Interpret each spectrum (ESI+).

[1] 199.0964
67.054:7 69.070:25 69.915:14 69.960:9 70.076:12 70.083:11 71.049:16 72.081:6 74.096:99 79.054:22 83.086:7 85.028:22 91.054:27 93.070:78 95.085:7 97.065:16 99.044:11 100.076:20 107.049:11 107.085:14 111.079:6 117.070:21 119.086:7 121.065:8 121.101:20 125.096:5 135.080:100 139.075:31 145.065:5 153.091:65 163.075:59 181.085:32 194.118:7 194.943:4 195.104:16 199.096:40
Likely formula C10H14O4 ([M+H]+, ion C10H15O4+). (p = 0.83).
Peak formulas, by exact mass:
m/z 67.054 C5H7+
m/z 69.070 C5H9+
m/z 71.049 C4H7O+
m/z 79.054 C6H7+
m/z 83.086 C6H11+
m/z 85.028 C4H5O2+
m/z 91.054 C7H7+
m/z 93.070 C7H9+
m/z 95.085 C7H11+
m/z 97.065 C6H9O+
m/z 99.044 C5H7O2+
m/z 107.049 C7H7O+ (loss of C3H8O3)
m/z 107.085 C8H11+ (loss of C2H4O4)
m/z 117.070 C9H9+ (loss of CH6O4)
m/z 119.086 C9H11+ (loss of CH4O4)
m/z 121.065 C8H9O+ (loss of C2H6O3)
m/z 121.101 C9H13+ (loss of CH2O4)
m/z 125.096 C8H13O+ (loss of C2H2O3)
m/z 135.080 C9H11O+ (loss of CH2O2 + H2O)
m/z 139.075 C8H11O2+ (loss of C2H4O2)
m/z 145.065 C10H9O+ (loss of 3 H2O)
m/z 153.091 C9H13O2+ (loss of CH2O2)
m/z 163.075 C10H11O2+ (loss of 2 H2O)
m/z 181.085 C10H13O3+ (loss of H2O)
m/z 199.096 C10H15O4+ precursor

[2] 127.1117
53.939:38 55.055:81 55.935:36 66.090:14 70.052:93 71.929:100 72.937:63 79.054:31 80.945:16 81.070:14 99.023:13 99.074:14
Likely formula C8H14O ([M+H]+, ion C8H15O+). Some main peaks are unassigned, so the spectrum may be mixed.

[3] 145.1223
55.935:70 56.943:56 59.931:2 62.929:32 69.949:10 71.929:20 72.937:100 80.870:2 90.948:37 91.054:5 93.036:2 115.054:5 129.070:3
Likely formula C8H16O2 ([M+H]+, ion C8H17O2+). Some main peaks are unassigned, so the spectrum may be mixed.

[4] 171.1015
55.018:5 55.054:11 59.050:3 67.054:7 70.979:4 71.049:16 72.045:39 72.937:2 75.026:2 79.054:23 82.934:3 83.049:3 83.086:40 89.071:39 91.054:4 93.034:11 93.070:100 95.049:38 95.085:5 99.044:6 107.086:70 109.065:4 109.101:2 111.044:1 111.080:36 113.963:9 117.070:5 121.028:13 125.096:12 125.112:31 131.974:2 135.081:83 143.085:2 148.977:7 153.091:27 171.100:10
Likely formula C9H14O3 ([M+H]+, ion C9H15O3+). (p = 0.90).
Ranked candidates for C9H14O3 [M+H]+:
5-(4-oxopentyl)oxolan-2-one, CC(=O)CCCC1CCC(=O)O1 (0.18)
6-(3-oxobutyl)oxan-2-one, CC(=O)CCC1CCCC(=O)O1 (0.04)
not listed (0.78)
Peak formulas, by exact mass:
m/z 55.018 C3H3O+
m/z 55.054 C4H7+
m/z 67.054 C5H7+
m/z 71.049 C4H7O+
m/z 79.054 C6H7+ (loss of C3H8O3)
m/z 83.086 C6H11+ (loss of C3H4O3)
m/z 91.054 C7H7+ (loss of C2H8O3)
m/z 93.034 C6H5O+ (loss of C3H10O2)
m/z 93.070 C7H9+ (loss of C2H6O3)
m/z 95.049 C6H7O+ (loss of C3H8O2)
m/z 95.085 C7H11+ (loss of C2H4O3)
m/z 99.044 C5H7O2+ (loss of C4H8O)
m/z 107.086 C8H11+ (loss of CH2O2 + H2O)
m/z 109.065 C7H9O+ (loss of C2H6O2)
m/z 111.080 C7H11O+ (loss of C2H4O2)
m/z 117.070 C9H9+ (loss of 3 H2O)
m/z 125.096 C8H13O+ (loss of CH2O2)
m/z 135.081 C9H11O+ (loss of 2 H2O)
m/z 153.091 C9H13O2+ (loss of H2O)

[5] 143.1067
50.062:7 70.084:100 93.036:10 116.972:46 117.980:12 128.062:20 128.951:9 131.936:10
Likely formula C8H14O2 ([M+H]+, ion C8H15O2+). Some main peaks are unassigned, so the spectrum may be mixed.

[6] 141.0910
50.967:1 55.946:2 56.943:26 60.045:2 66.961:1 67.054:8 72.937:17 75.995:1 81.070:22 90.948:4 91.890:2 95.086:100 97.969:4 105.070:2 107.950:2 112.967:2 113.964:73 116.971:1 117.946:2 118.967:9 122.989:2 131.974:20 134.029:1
Likely formula C8H12O2 ([M+H]+, ion C8H13O2+). Some main peaks are unassigned, so the spectrum may be mixed.

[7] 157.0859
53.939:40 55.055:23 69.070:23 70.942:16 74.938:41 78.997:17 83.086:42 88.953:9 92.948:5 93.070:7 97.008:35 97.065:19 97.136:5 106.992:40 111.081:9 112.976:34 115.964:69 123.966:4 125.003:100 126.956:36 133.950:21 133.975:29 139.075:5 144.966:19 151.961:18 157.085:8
Best ion formula, uncertain: C8H13O3+. Some main peaks are unassigned, so the spectrum may be mixed.

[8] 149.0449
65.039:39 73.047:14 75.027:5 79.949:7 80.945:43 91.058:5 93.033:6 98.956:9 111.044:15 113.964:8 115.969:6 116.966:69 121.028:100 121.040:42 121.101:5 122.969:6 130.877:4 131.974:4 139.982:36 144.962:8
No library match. No confident formula. Small ions: 111.044 C6H7O2+.
